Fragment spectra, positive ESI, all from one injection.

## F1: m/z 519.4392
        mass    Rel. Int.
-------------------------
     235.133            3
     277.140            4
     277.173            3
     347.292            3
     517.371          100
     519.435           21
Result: Ion formula C31H60NaO4+; adduct and structure open. Another ion of the same compound would help confirm this. Some main peaks are unassigned, so the spectrum may be mixed. Eluted at 480 s.

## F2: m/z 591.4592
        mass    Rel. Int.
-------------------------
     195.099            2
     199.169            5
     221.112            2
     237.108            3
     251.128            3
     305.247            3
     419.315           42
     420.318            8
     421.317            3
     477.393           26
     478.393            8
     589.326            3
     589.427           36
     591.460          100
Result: Best ion formula, uncertain: C34H64NaO6+. Another ion of the same compound would help confirm this. Eluted at 424 s.

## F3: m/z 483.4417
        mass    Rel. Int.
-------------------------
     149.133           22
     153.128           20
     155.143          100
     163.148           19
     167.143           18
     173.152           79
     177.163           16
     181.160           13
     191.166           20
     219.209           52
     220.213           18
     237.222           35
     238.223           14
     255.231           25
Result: Best ion formula, uncertain: C30H59O4+. This scan alone may not settle the call. Eluted at 460 s.

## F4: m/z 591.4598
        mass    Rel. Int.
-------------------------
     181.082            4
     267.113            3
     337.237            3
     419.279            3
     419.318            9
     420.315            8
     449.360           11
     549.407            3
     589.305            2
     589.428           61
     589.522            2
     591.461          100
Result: Best ion formula, uncertain: C34H64NaO6+. Another ion of the same compound would help confirm this. Eluted at 445 s.

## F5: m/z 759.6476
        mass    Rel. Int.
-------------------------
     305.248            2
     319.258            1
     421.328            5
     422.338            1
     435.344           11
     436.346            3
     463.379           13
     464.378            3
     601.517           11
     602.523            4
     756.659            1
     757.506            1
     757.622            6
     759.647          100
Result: Best ion formula, uncertain: C46H88NaO6+. Eluted at 482 s.
Assigned peaks: m/z 305.248 C20H33O2+; m/z 421.328 C24H46NaO4+; m/z 422.338 C26H46O4+•; m/z 435.344 C25H48NaO4+; m/z 463.379 C29H51O4+; m/z 601.517 C37H70NaO4+; m/z 759.647 precursor

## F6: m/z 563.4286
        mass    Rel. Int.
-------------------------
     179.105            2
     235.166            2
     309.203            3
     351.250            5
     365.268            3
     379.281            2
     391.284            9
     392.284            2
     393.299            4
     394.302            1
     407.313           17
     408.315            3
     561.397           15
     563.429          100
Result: Likely formula C32H60O6 ([M+Na]+, ion C32H60NaO6+). This scan alone may not settle the call. Eluted at 415 s.
Assigned peaks: m/z 235.166 C13H24NaO2+; m/z 309.203 C16H30NaO4+; m/z 351.250 C19H36NaO4+; m/z 365.268 C22H37O4+; m/z 379.281 C21H40NaO4+; m/z 393.299 C24H41O4+; m/z 407.313 C23H44NaO4+; m/z 563.429 precursor

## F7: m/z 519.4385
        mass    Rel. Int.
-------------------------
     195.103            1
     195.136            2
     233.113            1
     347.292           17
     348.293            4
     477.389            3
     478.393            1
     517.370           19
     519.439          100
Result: Ion formula C31H60NaO4+; adduct and structure open. Another ion of the same compound would help confirm this. Eluted at 476 s.

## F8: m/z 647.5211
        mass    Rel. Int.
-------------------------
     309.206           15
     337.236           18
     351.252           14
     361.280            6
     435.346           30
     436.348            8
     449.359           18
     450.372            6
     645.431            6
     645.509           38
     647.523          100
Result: Best ion formula, uncertain: C38H72NaO6+. This scan alone may not settle the call. Eluted at 479 s.
Assigned peaks: m/z 309.206 C18H29O4+; m/z 337.236 C18H34NaO4+; m/z 351.252 C21H35O4+; m/z 449.359 C26H50NaO4+; m/z 450.372 C28H50O4+•; m/z 647.523 precursor

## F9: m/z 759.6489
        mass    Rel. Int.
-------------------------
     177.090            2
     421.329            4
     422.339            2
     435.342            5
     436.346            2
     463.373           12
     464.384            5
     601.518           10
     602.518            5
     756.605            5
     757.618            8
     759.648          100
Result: Best ion formula, uncertain: C46H88NaO6+. Eluted at 479 s.

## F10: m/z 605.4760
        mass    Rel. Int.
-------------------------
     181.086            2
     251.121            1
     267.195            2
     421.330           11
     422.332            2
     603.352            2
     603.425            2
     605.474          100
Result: Best ion formula, uncertain: C35H66NaO6+. Eluted at 497 s.
Assigned peaks: m/z 181.086 C10H13O3+; m/z 267.195 C16H27O3+; m/z 605.474 precursor

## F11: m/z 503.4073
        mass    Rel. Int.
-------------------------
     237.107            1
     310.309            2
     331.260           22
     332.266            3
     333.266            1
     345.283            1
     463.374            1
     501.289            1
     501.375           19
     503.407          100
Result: Best ion formula, uncertain: C30H56NaO4+. This scan alone may not settle the call. Eluted at 438 s.

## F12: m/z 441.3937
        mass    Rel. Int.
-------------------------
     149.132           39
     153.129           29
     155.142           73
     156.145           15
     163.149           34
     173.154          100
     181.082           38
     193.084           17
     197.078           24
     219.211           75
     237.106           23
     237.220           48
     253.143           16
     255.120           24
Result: Ion formula C27H53O4+; adduct and structure open. This scan alone may not settle the call. Eluted at 421 s.

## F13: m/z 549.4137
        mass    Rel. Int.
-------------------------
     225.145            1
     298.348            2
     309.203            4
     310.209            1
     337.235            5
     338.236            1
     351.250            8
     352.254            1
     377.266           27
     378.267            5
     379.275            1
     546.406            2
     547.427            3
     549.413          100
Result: Best ion formula, uncertain: C31H58NaO6+. Eluted at 422 s.
Assigned peaks: m/z 309.203 C16H30NaO4+; m/z 337.235 C18H34NaO4+; m/z 351.250 C19H36NaO4+; m/z 377.266 C21H38NaO4+; m/z 549.413 precursor

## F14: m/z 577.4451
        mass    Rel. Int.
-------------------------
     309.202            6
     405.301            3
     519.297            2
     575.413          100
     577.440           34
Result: Best ion formula, uncertain: C33H62NaO6+. This scan alone may not settle the call. Some main peaks are unassigned, so the spectrum may be mixed. Eluted at 431 s.

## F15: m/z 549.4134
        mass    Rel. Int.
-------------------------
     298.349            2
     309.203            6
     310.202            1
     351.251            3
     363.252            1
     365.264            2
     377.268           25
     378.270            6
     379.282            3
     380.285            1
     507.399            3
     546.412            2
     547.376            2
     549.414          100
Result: Best ion formula, uncertain: C31H58NaO6+. This scan alone may not settle the call. Eluted at 424 s.

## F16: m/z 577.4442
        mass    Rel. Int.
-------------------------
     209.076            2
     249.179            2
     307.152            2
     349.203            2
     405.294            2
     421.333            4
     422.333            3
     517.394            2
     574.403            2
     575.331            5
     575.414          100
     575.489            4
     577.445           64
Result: Best ion formula, uncertain: C33H62NaO6+. This scan alone may not settle the call. Eluted at 468 s.

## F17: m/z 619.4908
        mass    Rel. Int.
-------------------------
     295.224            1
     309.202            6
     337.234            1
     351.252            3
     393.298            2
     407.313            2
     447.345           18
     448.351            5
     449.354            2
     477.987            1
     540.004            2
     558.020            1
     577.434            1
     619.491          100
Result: Best ion formula, uncertain: C36H68NaO6+. Eluted at 499 s.
Assigned peaks: m/z 295.224 C16H32NaO3+; m/z 337.234 C18H34NaO4+; m/z 351.252 C21H35O4+; m/z 393.298 C22H42NaO4+; m/z 407.313 C23H44NaO4+; m/z 447.345 C26H48NaO4+; m/z 619.491 precursor

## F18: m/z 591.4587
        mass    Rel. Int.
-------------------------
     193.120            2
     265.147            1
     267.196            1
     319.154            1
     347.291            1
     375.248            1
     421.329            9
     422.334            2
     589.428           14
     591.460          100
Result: Best ion formula, uncertain: C34H64NaO6+. This scan alone may not settle the call. Eluted at 481 s.

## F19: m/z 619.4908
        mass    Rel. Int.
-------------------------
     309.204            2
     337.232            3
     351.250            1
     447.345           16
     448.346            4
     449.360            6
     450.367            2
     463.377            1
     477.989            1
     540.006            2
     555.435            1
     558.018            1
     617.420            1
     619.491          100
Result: Best ion formula, uncertain: C36H68NaO6+. Eluted at 502 s.
Assigned peaks: m/z 309.204 C16H30NaO4+; m/z 351.250 C19H36NaO4+; m/z 447.345 C26H48NaO4+; m/z 449.360 C26H50NaO4+; m/z 619.491 precursor

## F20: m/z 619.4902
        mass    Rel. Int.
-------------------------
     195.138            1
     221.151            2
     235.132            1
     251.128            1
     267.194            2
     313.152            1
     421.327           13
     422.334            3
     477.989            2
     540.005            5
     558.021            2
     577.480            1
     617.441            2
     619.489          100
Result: Best ion formula, uncertain: C36H68NaO6+. This scan alone may not settle the call. Eluted at 485 s.

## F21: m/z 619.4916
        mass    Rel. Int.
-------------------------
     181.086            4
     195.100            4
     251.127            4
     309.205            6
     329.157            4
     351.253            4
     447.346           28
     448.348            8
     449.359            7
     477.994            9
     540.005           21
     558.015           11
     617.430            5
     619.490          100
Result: Best ion formula, uncertain: C36H68NaO6+. Eluted at 497 s.

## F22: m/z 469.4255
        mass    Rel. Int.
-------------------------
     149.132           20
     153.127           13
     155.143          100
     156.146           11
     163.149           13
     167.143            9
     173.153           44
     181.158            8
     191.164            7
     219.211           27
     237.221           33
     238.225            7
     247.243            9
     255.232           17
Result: Likely formula C29H56O4 ([M+H]+, ion C29H57O4+). Likely class: Fatty Acyls. Eluted at 445 s.
Assigned peaks: m/z 149.132 C11H17+; m/z 153.127 C10H17O+; m/z 155.143 C10H19O+; m/z 163.149 C12H19+; m/z 167.143 C11H19O+; m/z 173.153 C10H21O2+; m/z 181.158 C12H21O+; m/z 191.164 C10H23O3+; m/z 219.211 C16H27+; m/z 237.221 C16H29O+; m/z 247.243 C18H31+; m/z 255.232 C16H31O2+
Ranked candidates for C29H56O4 [M+H]+: 9-decanoyloxynonadecanoic acid, CCCCCCCCCCC(CCCCCCCC(=O)O)OC(=O)CCCCCCCCC (0.09); 12-hydroxy stearic acid-C10:0, CCCCCCCCCC(=O)OC(CCCCCCC)CCCCCCCCCCC(=O)O (0.08); not listed (0.83)

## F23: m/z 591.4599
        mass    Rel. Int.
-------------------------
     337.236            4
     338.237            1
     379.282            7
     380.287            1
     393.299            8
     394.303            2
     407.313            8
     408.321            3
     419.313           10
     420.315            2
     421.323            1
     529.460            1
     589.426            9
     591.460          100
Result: Best ion formula, uncertain: C34H64NaO6+. Eluted at 441 s.
Assigned peaks: m/z 337.236 C18H34NaO4+; m/z 379.282 C21H40NaO4+; m/z 393.299 C24H41O4+; m/z 407.313 C23H44NaO4+; m/z 419.313 C24H44NaO4+; m/z 529.460 C33H62NaO3+ loss of CH2O3; m/z 591.460 precursor

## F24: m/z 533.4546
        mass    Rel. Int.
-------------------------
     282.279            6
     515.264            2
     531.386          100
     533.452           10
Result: Best ion formula, uncertain: C32H62NaO4+. This scan alone may not settle the call. Some main peaks are unassigned, so the spectrum may be mixed. Eluted at 495 s.

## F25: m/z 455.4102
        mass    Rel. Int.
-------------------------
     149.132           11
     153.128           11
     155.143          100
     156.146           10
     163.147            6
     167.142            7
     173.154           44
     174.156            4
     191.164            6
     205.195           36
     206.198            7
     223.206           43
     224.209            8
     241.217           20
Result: Likely formula C28H54O4 ([M+H]+, ion C28H55O4+). Likely class: Fatty Acyls. Eluted at 430 s.
Assigned peaks: m/z 149.132 C11H17+; m/z 153.128 C10H17O+; m/z 155.143 C10H19O+; m/z 163.147 C12H19+; m/z 167.142 C11H19O+; m/z 173.154 C10H21O2+; m/z 191.164 C10H23O3+; m/z 205.195 C15H25+; m/z 223.206 C15H27O+; m/z 241.217 C15H29O2+
Ranked candidates for C28H54O4 [M+H]+: 12-decanoyloxyoctadecanoic acid, CCCCCCCCCC(=O)OC(CCCCCC)CCCCCCCCCCC(=O)O (0.18); CCCCCCCCCCCCCCCC(CC(=O)O)OC(=O)CCCCCCCCC (in silico) (0.05); FAHFA 28:0, CCCCCCCCCC(=O)OC(CCCCCCCCC)CCCCCCCC(=O)O (0.04); not listed (0.73)

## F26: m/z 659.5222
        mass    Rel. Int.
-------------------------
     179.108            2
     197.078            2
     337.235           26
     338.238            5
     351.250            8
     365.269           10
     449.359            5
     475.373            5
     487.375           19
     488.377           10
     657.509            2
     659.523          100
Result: Best ion formula, uncertain: C39H72NaO6+. Eluted at 497 s.
Assigned peaks: m/z 197.078 C8H14NaO4+; m/z 337.235 C18H34NaO4+; m/z 351.250 C19H36NaO4+; m/z 365.269 C22H37O4+; m/z 449.359 C26H50NaO4+; m/z 487.375 C29H52NaO4+; m/z 659.523 precursor

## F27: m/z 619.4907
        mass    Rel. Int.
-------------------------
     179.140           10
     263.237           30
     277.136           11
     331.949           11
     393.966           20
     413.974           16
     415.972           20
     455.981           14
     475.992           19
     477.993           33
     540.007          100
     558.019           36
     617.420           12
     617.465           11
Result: Best ion formula, uncertain: C36H68NaO6+. Another ion of the same compound would help confirm this. Eluted at 452 s.

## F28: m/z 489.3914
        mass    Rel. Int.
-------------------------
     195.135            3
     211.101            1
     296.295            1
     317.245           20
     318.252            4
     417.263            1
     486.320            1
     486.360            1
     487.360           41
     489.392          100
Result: Ion formula C29H54NaO4+; adduct and structure open. Another ion of the same compound would help confirm this. Eluted at 427 s.

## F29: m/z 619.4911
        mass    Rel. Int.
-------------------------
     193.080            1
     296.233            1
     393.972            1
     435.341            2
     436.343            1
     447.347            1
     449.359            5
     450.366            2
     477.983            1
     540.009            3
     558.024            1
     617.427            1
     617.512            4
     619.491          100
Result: Best ion formula, uncertain: C36H68NaO6+. Eluted at 477 s.

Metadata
MS platform: maXis
Study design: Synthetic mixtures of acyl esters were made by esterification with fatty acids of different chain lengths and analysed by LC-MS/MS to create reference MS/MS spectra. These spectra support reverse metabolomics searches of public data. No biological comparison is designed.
Run details: run type: standard; method: LC-MS/MS, maXis Q-ToF, positive mode; material: synthetic acyl ester mixture with fatty acid C10:0
Project: Synthetic mixtures of acyl esters
